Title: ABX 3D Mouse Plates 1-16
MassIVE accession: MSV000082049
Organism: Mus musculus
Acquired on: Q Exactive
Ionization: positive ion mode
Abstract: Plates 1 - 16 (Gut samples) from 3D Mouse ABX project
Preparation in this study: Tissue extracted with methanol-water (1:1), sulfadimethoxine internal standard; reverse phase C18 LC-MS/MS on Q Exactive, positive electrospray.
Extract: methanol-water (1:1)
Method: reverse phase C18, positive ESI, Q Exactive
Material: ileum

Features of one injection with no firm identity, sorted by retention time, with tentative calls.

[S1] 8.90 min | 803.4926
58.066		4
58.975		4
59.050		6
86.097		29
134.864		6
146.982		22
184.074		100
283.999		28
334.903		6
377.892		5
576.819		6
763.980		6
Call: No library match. No formula scored well. Fragments with one fitting formula: 86.097 C5H12N+, 59.050 C3H7O+.

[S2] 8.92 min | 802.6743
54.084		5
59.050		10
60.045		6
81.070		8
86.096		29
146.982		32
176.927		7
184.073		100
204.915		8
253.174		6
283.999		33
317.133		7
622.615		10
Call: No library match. No formula scored well. Fragments with one fitting formula: 86.096 C5H12N+, 81.070 C6H9+, 60.045 C2H6NO+, 59.050 C3H7O+.

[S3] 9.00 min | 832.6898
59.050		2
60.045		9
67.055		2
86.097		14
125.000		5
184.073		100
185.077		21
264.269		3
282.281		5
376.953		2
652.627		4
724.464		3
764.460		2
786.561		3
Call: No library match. No formula scored well. Fragments with one fitting formula: 86.097 C5H12N+, 60.045 C2H6NO+.

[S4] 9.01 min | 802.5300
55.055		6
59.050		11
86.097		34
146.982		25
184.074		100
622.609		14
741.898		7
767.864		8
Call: Ion formula probably C44H78NNaO8P+.
Assigned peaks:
  55.055 = C4H7+
  59.050 = C3H7O+
  86.097 = C5H12N+
  146.982 = C2H5NaO4P+

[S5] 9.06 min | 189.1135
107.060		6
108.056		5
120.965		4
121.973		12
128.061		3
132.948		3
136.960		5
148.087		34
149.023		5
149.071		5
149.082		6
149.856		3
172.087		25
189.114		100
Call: Ion formula probably C10H13N4+.
Assigned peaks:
  107.060 = C6H7N2+ loss of C4H6N2
  108.056 = C5H6N3+ loss of C5H7N
  148.087 = C8H10N3+ loss of C2H3N
  149.082 = C7H9N4+ loss of C3H4
  172.087 = C10H10N3+ loss of NH3
  189.114 = C10H13N4+ precursor

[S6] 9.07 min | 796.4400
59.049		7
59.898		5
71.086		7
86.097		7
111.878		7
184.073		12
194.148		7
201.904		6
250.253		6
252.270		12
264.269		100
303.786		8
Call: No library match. No formula scored well. Fragments with one fitting formula: 86.097 C5H12N+, 71.086 C5H11+, 59.049 C3H7O+.

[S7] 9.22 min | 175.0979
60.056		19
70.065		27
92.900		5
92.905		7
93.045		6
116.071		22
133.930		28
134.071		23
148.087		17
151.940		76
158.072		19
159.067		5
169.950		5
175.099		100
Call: Ion formula probably C9H11N4+. The call may need more than this one scan.

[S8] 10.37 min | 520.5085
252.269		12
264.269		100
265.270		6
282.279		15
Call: Likely the lipid Cer 34:1;O2 (C34H67NO3, [M+H-H2O]+).
Assigned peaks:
  252.269 = C17H34N+
  264.269 = C18H34N+
  282.279 = C18H36NO+

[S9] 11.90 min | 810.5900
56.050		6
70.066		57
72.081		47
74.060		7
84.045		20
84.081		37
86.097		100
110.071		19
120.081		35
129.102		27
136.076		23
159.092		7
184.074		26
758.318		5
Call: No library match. No formula scored well. Fragments with one fitting formula: 159.092 C10H11N2+, 136.076 C8H10NO+, 129.102 C6H13N2O+, 120.081 C8H10N+, 110.071 C5H8N3+, 86.097 C5H12N+, 84.081 C5H10N+, 84.045 C4H6NO+, 74.060 C3H8NO+, 72.081 C4H10N+, 70.066 C4H8N+, 56.050 C3H6N+. Often a marker: 136.076 (tyrosine immonium), 120.081 (phenylalanine immonium), 110.071 (histidine immonium); isomers are possible.

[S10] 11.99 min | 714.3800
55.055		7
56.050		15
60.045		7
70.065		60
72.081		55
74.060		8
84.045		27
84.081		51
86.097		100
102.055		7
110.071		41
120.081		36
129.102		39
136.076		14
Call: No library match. No formula scored well. Fragments with one fitting formula: 136.076 C8H10NO+, 120.081 C8H10N+, 110.071 C5H8N3+, 102.055 C4H8NO2+, 86.097 C5H12N+, 84.081 C5H10N+, 84.045 C4H6NO+, 74.060 C3H8NO+, 72.081 C4H10N+, 70.065 C4H8N+, 60.045 C2H6NO+, 56.050 C3H6N+, 55.055 C4H7+. Often a marker: 120.081 (phenylalanine immonium), 110.071 (histidine immonium), 86.097 (leucine or isoleucine immonium); isomers are possible.
